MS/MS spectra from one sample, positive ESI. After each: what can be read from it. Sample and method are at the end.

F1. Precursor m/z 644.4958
'57.0694': 8 <C4H9+>
'69.0693': 2
'71.0850': 20 <C5H11+>
'73.0643': 6 <C4H9O+>
'83.0847': 2
'85.1007': 16 <C6H13+>
'87.0436': 9 <C4H7O2+>
'89.0592': 100 <C4H9O2+>
'97.1004': 4 <C7H13+>
'99.1159': 3
'107.0697': 10 <C4H11O3+>
'111.1156': 3
'113.1316': 3
'117.0540': 3
'117.0905': 9 <C6H13O2+>
'130.0853': 3
'131.0695': 3
'133.0854': 78 <C6H13O3+>
'169.1939': 4
'177.1117': 21 <C8H17O4+>
'257.2445': 3
'294.2774': 3
Assignment: Tentatively CCCCCCCCCCCCOCCOCCOCCOCCOCCOCCOCCOCCOCCOCCO or a related isomer (C32H66O11, [M+NH4]+). Likely class: Organooxygen compounds. Retention time: 625 s.
Possible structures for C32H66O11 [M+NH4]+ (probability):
  CCCCCCCCCCCCOCCOCCOCCOCCOCCOCCOCCOCCOCCOCCO 0.52
  something else 0.48

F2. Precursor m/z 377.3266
'57.0695': 36 <C4H9+>
'59.0487': 36 <C3H7O+>
'69.0694': 6 <C5H9+>
'71.0851': 76 <C5H11+>
'81.0692': 4 <C6H9+>
'83.0849': 6 <C6H11+>
'85.1006': 100 <C6H13+>
'89.0592': 90
'97.1008': 4 <C7H13+>
'99.1163': 6 <C7H15+>
'101.0592': 4 <C5H9O2+>
'101.0956': 4 <C6H13O+>
'103.0747': 29 <C5H11O2+>
'107.0697': 17 <C4H11O3+>
'109.1011': 4 <C8H13+>
'115.0747': 4
'117.0905': 10 <C6H13O2+>
'133.0854': 56
'140.0374': 5
'151.0959': 12 <C6H15O4+>
'177.1115': 7
'195.1221': 24 <C8H19O5+>
Assignment: Tentatively 2-[2-[2-(2-tridecoxyethoxy)ethoxy]ethoxy]ethanol, CCCCCCCCCCCCCOCCOCCOCCOCCO or a related isomer (C21H44O5, [M+H]+). Likely class: Organooxygen compounds. Retention time: 623 s.
Possible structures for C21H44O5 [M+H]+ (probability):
  2-[2-[2-(2-tridecoxyethoxy)ethoxy]ethoxy]ethanol, CCCCCCCCCCCCCOCCOCCOCCOCCO 0.35
  something else 0.65

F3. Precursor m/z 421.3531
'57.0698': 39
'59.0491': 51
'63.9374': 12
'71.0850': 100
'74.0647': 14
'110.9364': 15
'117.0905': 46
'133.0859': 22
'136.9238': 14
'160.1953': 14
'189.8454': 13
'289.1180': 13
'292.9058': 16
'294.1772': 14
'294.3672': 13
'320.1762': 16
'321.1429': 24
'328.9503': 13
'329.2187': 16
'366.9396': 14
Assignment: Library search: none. Ranked ion formulas (unconfirmed): C23H49O6+ 0.24. By mass alone: 133.0859 C6H13O3+, 117.0905 C6H13O2+, 71.0850 C5H11+, 59.0491 C3H7O+, 57.0698 C4H9+. Possible markers: 133.0859 (polyethylene glycol unit). Retention time: 621 s.

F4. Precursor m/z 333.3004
'57.0695': 39 <C4H9+>
'71.0851': 95 <C5H11+>
'85.1008': 100 <C6H13+>
'89.0593': 79
'93.0698': 21 <C7H9+>
'95.0853': 37 <C7H11+>
'109.1008': 31 <C8H13+>
'121.1010': 33 <C9H13+>
'123.1160': 29 <C9H15+>
'133.1013': 23 <C10H13+>
'135.1161': 31 <C10H15+>
'147.1162': 34 <C11H15+>
'149.1311': 32 <C11H17+>
'151.0964': 37 <C6H15O4+>
'159.1171': 26
'173.1322': 21
'175.1480': 23 <C13H19+>
'273.2202': 26
'301.2153': 36
'315.1973': 26
'315.2320': 65
'315.2678': 41
Assignment: Ion C19H41O4+, likely [M+H]+ of C19H40O4; structure open. Retention time: 629 s.
Possible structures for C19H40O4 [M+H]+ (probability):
  2-[2-(2-tridecoxyethoxy)ethoxy]ethanol, CCCCCCCCCCCCCOCCOCCOCCO 0.38
  2-[2-[2-(11-methyldodecoxy)ethoxy]ethoxy]ethanol, CC(C)CCCCCCCCCCOCCOCCOCCO 0.06
  1-O-(2R-hydroxy-hexadecyl)-glycerol, CCCCCCCCCCCCCCC(O)COCC(O)CO 0.04
  something else 0.52

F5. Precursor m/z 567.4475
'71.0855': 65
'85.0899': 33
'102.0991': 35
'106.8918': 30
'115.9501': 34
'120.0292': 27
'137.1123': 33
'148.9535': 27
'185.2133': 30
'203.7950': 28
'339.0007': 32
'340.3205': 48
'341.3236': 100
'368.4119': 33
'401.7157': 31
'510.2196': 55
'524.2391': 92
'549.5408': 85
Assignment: Ion formula C30H63O9+; adduct and structure open. This scan alone may not settle the call. Retention time: 630 s.

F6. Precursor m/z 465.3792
'53.0838': 5
'57.0698': 29 <C4H9+>
'59.0487': 42 <C3H7O+>
'63.9145': 7
'66.0333': 6
'71.0850': 100 <C5H11+>
'81.9805': 6
'89.0593': 8
'89.1011': 6
'97.0641': 6 <C6H9O+>
'98.1201': 6
'101.0016': 6
'117.0903': 36 <C6H13O2+>
'146.0100': 6
'261.2204': 5
'314.8099': 6
'357.2922': 6
'368.4149': 10
'415.1811': 8
Assignment: Ion C25H53O7+, likely [M+H]+ of C25H52O7; structure open. Likely class: Organooxygen compounds. Retention time: 618 s.

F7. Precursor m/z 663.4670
'543.3841': 100 <C28H56NaO8+>
'544.3860': 41
Assignment: Ion C33H68NaO11+, likely [M+Na]+ of C33H68O11; structure open. Likely class: Organooxygen compounds. This ion alone may not settle the call. Retention time: 613 s.

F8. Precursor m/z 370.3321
'70.0648': 3 <C4H8N+>
'88.0751': 81 <C4H10NO+>
'106.0856': 34 <C4H12NO2+>
'309.2777': 62 <C20H37O2+ (loss of C2H7NO)>
'370.3315': 100 <precursor>
Assignment: Probably FA 18:1 amide of diethanolamine, C22H43NO3, as [M+H]+. Retention time: 615 s.

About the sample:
Source given for the study: environmental samples
MS platform: LTQ Orbitrap Elite
Material: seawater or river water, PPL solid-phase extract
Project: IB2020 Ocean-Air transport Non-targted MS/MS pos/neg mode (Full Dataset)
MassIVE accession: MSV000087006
